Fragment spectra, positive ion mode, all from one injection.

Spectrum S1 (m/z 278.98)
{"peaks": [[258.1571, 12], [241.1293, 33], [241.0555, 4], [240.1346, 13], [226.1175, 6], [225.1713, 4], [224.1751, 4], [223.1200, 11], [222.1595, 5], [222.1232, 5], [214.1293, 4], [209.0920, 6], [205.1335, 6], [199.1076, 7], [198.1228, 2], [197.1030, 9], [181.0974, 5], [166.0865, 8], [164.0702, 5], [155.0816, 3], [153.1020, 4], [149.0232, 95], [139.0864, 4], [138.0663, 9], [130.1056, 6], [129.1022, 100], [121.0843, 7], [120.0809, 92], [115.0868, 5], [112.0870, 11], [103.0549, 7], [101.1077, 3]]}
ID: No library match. No confident formula. RT = 113 s

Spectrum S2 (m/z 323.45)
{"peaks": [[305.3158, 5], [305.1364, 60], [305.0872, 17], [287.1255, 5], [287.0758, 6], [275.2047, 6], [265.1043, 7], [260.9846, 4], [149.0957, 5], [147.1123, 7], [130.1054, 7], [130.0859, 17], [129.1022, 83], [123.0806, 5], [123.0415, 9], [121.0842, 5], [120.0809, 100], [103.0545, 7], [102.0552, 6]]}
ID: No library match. No confident formula. Small ions: 120.0809 C8H10N+, 103.0545 C8H7+, 102.0552 C4H8NO2+. RT = 114 s

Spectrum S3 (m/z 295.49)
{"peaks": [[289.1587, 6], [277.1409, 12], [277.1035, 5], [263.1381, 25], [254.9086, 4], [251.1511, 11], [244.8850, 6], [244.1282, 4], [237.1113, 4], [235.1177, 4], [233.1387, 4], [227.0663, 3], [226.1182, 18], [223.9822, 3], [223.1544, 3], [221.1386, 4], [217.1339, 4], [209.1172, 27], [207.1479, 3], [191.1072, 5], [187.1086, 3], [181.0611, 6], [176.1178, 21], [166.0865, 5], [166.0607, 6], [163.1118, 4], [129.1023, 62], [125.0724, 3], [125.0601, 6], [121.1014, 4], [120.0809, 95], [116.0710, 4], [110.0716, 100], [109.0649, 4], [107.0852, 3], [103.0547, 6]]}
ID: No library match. No confident formula. RT = 116 s

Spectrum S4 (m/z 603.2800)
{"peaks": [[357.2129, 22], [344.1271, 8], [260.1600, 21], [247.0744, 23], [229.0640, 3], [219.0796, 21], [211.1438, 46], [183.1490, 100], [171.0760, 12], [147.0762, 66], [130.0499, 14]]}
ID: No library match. No confident formula. Small ions: 171.0760 C7H11N2O3+, 147.0762 C5H11N2O3+, 130.0499 C5H8NO3+. RT = 117 s

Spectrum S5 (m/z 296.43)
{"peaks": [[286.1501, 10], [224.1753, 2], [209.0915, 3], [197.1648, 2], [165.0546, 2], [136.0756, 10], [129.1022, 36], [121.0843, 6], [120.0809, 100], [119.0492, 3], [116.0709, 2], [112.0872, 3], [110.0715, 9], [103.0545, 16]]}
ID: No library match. No confident formula. RT = 117 s

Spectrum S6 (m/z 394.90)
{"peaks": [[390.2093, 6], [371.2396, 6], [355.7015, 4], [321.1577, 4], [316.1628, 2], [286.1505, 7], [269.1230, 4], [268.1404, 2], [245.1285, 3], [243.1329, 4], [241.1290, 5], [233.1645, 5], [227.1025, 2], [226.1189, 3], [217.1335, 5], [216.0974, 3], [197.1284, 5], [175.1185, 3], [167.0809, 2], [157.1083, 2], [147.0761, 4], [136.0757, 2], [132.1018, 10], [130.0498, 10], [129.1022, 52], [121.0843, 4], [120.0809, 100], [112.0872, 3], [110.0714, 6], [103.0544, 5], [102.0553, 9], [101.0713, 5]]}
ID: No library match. No confident formula. Small ions: 132.1018 C6H14NO2+, 130.0498 C5H8NO3+, 129.1022 C6H13N2O+, 120.0809 C8H10N+, 110.0714 C5H8N3+, 103.0544 C8H7+, 102.0553 C4H8NO2+. RT = 118 s

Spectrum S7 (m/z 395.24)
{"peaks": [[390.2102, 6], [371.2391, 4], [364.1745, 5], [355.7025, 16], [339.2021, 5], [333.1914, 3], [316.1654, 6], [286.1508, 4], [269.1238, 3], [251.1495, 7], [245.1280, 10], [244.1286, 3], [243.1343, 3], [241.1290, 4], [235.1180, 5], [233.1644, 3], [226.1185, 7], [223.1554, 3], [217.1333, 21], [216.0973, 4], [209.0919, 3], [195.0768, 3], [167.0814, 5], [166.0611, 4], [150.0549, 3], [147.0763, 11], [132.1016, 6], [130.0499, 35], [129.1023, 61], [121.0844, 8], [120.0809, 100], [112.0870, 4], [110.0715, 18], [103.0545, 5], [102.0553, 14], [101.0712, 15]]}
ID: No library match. No confident formula. Small ions: 167.0814 C8H11N2O2+, 147.0763 C5H11N2O3+, 130.0499 C5H8NO3+, 129.1023 C6H13N2O+, 120.0809 C8H10N+, 102.0553 C4H8NO2+, 101.0712 C4H9N2O+. RT = 118 s

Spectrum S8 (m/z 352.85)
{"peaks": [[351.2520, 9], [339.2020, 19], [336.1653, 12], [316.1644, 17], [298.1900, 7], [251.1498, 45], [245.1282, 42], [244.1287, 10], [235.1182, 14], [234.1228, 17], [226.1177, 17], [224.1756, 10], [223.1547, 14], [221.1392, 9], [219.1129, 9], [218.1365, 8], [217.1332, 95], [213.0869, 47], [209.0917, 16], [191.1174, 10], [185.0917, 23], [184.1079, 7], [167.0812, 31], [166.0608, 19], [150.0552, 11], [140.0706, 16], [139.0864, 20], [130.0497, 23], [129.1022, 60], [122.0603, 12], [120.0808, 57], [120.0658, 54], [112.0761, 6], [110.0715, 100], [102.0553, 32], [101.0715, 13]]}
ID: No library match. No confident formula. Small ions: 140.0706 C7H10NO2+, 139.0864 C7H11N2O+, 130.0497 C5H8NO3+, 129.1022 C6H13N2O+, 122.0603 C7H8NO+, 120.0808 C8H10N+, 120.0658 C4H10NO3+, 112.0761 C6H10NO+, 102.0553 C4H8NO2+, 101.0715 C4H9N2O+. RT = 118 s

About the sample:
Organisms in the study include: Homo sapiens, Felis catus
MS platform: qExactive
Preparation in this study: Swabs extracted 2 h in 70% methanol, dried, redissolved in methanol; Vanquish UHPLC C18 Kinetex column, water/acetonitrile with 0.1% formic acid gradient, QExactive positive mode data-dependent MS/MS.
Method: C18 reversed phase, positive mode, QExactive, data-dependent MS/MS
Extract: 70% methanol swab extract
Title: Fermentation Festival Samples GNPS
Tags: Fermentation
Accession: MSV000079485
